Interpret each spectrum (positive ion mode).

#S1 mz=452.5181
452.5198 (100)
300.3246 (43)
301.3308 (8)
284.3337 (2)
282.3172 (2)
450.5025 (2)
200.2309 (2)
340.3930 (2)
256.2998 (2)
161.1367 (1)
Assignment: Ion formula probably C31H66N+. tR 8.5 min.

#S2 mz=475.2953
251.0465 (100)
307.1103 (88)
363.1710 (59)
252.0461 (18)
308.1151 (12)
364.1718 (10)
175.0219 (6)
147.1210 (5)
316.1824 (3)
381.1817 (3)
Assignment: Likely formula C28H43O4P ([M+H]+, ion C28H44O4P+). Confidence 0.89. tR 7.0 min.
Annotated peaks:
307.1103 = C16H20O4P+
251.0465 = C12H12O4P+
Structure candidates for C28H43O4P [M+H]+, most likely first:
30% bis(2,4-ditert-butylphenyl) hydrogen phosphate, CC(C)(C)c1ccc(OP(=O)(O)Oc2ccc(C(C)(C)C)cc2C(C)(C)C)c(C(C)(C)C)c1
7% bis(2,6-ditert-butylphenyl) hydrogen phosphate, CC(C)(C)c1cccc(C(C)(C)C)c1OP(=O)(O)Oc1c(C(C)(C)C)cccc1C(C)(C)C
4% CC(C)(C)CC(C)(C)c1ccc(OP(=O)(O)Oc2ccc(C(C)(C)CC(C)(C)C)cc2)cc1
3% bis(3,5-ditert-butylphenyl) hydrogen phosphate, CC(C)(C)c1cc(OP(=O)(O)Oc2cc(C(C)(C)C)cc(C(C)(C)C)c2)cc(C(C)(C)C)c1
56% other

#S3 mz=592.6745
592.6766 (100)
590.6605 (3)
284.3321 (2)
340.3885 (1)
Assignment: The ion is C41H86N+. tR 8.1 min.

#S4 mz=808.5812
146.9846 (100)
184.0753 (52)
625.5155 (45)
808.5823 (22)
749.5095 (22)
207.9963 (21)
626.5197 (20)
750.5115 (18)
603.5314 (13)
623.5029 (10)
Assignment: Probably PC 38:5, C46H82NO8P, as [M+H]+. Confidence 0.75. tR 8.3 min.
Annotated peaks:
808.5823 = C46H83NO8P+ precursor
750.5115 = C42H73NO8P+
146.9846 = C4H4O4P+

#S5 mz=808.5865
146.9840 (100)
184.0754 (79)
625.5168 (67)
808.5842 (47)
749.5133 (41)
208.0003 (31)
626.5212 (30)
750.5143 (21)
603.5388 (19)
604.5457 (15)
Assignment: Probably PC 38:5, C46H82NO8P, as [M+H]+. Confidence 0.88. tR 7.0 min.
Annotated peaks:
808.5842 = C46H83NO8P+ precursor
750.5143 = C42H73NO8P+
749.5133 = C43H74O8P+
603.5388 = C39H71O4+
208.0003 = C5H7NO6P+
146.9840 = C4H4O4P+

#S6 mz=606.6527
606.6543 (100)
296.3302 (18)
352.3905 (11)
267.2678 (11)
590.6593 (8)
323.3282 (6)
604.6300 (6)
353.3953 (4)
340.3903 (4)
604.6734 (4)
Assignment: Ion formula probably C41H84NO+. A better scan would help confirm this. tR 8.6 min.

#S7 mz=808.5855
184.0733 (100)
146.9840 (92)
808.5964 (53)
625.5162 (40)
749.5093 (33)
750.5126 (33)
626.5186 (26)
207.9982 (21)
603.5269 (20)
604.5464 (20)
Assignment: Probably PC 38:5, C46H82NO8P, as [M+H]+. Confidence 0.75. tR 7.0 min.
Annotated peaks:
808.5964 = C46H83NO8P+ precursor
750.5126 = C42H73NO8P+
184.0733 = C5H15NO4P+
146.9840 = C4H4O4P+

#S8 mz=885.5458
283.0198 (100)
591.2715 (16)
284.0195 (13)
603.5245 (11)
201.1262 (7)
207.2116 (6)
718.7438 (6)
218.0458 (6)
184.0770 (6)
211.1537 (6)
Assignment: Probably PI 36:2, C45H83O13P, as [M+Na]+. Confidence 0.80. tR 6.8 min.
Annotated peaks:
284.0195 = C11H8O9+•
283.0198 = C6H13NaO9P+
207.2116 = C15H27+
201.1262 = C12H18NaO+

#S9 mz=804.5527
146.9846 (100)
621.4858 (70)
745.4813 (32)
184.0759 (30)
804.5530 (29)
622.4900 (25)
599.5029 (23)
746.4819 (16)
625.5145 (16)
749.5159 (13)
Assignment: A weak lead: PC 36:4, C44H80NO8P, [M+Na]+. Confidence 0.58. tR 8.2 min.
Annotated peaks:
804.5530 = C44H80NNaO8P+ precursor
746.4819 = C40H70NNaO8P+
745.4813 = C41H71NaO8P+
184.0759 = C12H10NO+
146.9846 = C4H4O4P+

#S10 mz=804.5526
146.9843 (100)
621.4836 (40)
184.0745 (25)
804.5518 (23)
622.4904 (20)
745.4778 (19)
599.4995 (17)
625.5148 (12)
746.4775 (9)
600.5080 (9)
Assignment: A weak lead: PC 36:4, C44H80NO8P, [M+Na]+. Confidence 0.59. tR 8.1 min.
Annotated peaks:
804.5518 = C44H80NNaO8P+ precursor
746.4775 = C40H70NNaO8P+
745.4778 = C41H71NaO8P+
146.9843 = C4H4O4P+

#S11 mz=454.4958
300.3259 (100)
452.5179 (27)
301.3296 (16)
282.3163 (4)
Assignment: Ion formula probably C30H64NO+. Confidence 0.81. tR 9.0 min.
Annotated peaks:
300.3259 = C19H42NO+
282.3163 = C19H40N+

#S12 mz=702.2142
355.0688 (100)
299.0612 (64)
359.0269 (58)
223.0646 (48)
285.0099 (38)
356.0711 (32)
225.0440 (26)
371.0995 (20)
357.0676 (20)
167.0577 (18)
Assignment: Reads as siloxane background ion. Confidence 0.95. tR 8.6 min.

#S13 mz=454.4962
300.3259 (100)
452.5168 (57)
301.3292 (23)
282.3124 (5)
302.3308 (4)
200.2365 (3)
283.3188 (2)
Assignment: Ion formula probably C30H64NO+. Confidence 0.81. tR 8.7 min.
Annotated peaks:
300.3259 = C19H42NO+

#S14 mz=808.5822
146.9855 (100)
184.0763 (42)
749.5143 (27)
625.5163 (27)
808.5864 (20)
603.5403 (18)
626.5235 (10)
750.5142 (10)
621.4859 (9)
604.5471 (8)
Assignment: Probably PC 38:5, C46H82NO8P, as [M+H]+. Confidence 0.75. tR 8.1 min.
Annotated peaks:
808.5864 = C46H83NO8P+ precursor
750.5142 = C42H73NO8P+
749.5143 = C43H74O8P+
621.4859 = C34H70O7P+
603.5403 = C39H71O4+
184.0763 = C12H10NO+
146.9855 = C4H4O4P+

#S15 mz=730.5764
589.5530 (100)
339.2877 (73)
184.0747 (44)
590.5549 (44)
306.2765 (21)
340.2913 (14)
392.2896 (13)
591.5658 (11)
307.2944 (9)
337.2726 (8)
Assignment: Ion formula probably C41H81NO7P+. A better scan would help confirm this. Confidence 0.90. tR 8.7 min.
Annotated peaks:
184.0747 = C5H15NO4P+

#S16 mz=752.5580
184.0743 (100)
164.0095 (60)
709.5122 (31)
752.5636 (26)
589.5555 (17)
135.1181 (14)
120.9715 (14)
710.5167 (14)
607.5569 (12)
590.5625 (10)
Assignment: Ion formula probably C41H80NNaO7P+. This ion alone may not settle the call. Confidence 0.81. tR 8.4 min.
Annotated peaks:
752.5636 = C41H80NNaO7P+ precursor
164.0095 = C2H8NNaO4P+
135.1181 = C10H15+

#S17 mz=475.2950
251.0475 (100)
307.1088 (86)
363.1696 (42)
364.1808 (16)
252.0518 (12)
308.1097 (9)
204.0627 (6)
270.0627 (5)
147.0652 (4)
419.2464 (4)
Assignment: Likely formula C28H43O4P ([M+H]+, ion C28H44O4P+). Confidence 0.88. tR 7.0 min.
Annotated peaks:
364.1808 = C20H29O4P+•
307.1088 = C16H20O4P+
251.0475 = C12H12O4P+
Structure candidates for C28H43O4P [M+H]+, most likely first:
30% bis(2,4-ditert-butylphenyl) hydrogen phosphate, CC(C)(C)c1ccc(OP(=O)(O)Oc2ccc(C(C)(C)C)cc2C(C)(C)C)c(C(C)(C)C)c1
7% bis(2,6-ditert-butylphenyl) hydrogen phosphate, CC(C)(C)c1cccc(C(C)(C)C)c1OP(=O)(O)Oc1c(C(C)(C)C)cccc1C(C)(C)C
4% CC(C)(C)CC(C)(C)c1ccc(OP(=O)(O)Oc2ccc(C(C)(C)CC(C)(C)C)cc2)cc1
3% bis(3,5-ditert-butylphenyl) hydrogen phosphate, CC(C)(C)c1cc(OP(=O)(O)Oc2cc(C(C)(C)C)cc(C(C)(C)C)c2)cc(C(C)(C)C)c1
56% other

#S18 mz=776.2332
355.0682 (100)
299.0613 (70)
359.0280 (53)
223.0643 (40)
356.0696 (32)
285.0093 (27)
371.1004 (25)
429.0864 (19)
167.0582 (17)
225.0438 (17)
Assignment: Reads as siloxane background ion. Confidence 0.95. tR 9.0 min.

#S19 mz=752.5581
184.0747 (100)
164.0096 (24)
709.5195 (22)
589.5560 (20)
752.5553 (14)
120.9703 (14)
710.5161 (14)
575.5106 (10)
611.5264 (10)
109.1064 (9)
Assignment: Ion formula probably C43H79NO7P+. tR 8.3 min.
Annotated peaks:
752.5553 = C43H79NO7P+ precursor
710.5161 = C40H73NO7P+
709.5195 = C41H74O7P+
589.5560 = C39H73O3+
184.0747 = C5H15NO4P+
120.9703 = C2H2O4P+

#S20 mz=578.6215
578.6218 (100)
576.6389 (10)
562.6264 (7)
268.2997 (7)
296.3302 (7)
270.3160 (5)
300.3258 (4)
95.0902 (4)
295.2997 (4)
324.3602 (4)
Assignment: Ion formula probably C39H80NO+. tR 8.5 min.

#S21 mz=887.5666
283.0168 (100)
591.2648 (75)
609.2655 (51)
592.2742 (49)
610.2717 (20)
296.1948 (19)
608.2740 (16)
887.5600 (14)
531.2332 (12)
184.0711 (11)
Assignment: Ion formula probably C55H75N4O6+. Class: Tetrapyrroles and derivatives. Confidence 0.65. tR 8.0 min.
Annotated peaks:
608.2740 = C36H38N3O6+
592.2742 = C37H38NO6+
591.2648 = C35H35N4O5+
531.2332 = C34H31N2O4+
Structure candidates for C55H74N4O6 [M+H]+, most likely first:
20% Bacteriochlorophyll B, CC=C1c2cc3[nH]c4c(c3C)C(=O)C(C(=O)OC)c4c3nc(cc4[nH]c(cc(n2)C1C)c(C(C)=O)c4C)C(C)C3CCC(=O)OCC=C(C)CCCC(C)CCCC(C)CCCC(C)C
80% other

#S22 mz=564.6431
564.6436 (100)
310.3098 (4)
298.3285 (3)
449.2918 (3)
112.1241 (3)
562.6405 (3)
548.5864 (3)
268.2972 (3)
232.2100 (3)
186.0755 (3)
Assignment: Ion formula probably C39H82N+. A better scan would help confirm this. tR 7.3 min.

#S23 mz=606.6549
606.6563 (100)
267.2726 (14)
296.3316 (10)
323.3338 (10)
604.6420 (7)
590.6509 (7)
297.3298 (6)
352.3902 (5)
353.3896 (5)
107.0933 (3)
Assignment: Ion formula probably C41H84NO+. A better scan would help confirm this. tR 8.5 min.

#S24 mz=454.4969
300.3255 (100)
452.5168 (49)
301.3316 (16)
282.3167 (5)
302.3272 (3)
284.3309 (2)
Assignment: Ion formula probably C30H64NO+. Confidence 0.81. tR 8.7 min.
Annotated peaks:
300.3255 = C19H42NO+
282.3167 = C19H40N+

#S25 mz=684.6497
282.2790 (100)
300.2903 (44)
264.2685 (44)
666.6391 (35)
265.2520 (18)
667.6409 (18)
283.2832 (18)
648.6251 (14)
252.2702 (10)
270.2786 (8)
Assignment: A weak lead: Cer 42:0;O4, C42H85NO5, [M+H]+. Confidence 0.53. tR 9.1 min.
Annotated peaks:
666.6391 = C42H84NO4+
300.2903 = C18H38NO2+
282.2790 = C18H36NO+
270.2786 = C17H36NO+
265.2520 = C18H33O+
264.2685 = C18H34N+
252.2702 = C17H34N+

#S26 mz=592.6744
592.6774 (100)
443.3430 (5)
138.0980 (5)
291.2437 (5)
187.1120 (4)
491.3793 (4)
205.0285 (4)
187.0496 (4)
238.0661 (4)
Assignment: Ion formula probably C41H86N+. A better scan would help confirm this. tR 7.2 min.

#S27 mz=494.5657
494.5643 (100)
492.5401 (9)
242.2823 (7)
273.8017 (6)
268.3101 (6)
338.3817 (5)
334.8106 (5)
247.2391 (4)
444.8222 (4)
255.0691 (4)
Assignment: Ion formula probably C34H72N+. A better scan would help confirm this. tR 9.0 min.

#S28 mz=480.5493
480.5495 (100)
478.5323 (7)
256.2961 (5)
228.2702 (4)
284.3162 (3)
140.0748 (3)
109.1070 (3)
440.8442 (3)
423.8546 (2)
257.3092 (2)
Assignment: The ion is C33H70N+. tR 7.9 min.

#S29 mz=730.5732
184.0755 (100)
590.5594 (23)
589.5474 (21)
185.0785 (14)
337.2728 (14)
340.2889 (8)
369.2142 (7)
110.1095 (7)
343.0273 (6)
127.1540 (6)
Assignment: Ion formula probably C41H81NO7P+. Class: Glycerophospholipids. Confidence 0.83. tR 6.1 min.
Annotated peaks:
340.2889 = C20H38NO3+

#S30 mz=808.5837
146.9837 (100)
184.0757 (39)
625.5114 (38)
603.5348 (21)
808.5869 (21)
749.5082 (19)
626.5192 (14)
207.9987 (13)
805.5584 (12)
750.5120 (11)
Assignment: Probably PC 38:5, C46H82NO8P, as [M+H]+. Confidence 0.76. tR 8.1 min.
Annotated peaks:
808.5869 = C46H83NO8P+ precursor
750.5120 = C42H73NO8P+
603.5348 = C39H71O4+
146.9837 = C4H4O4P+

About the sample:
Instrument: impact
Run type: blank
Data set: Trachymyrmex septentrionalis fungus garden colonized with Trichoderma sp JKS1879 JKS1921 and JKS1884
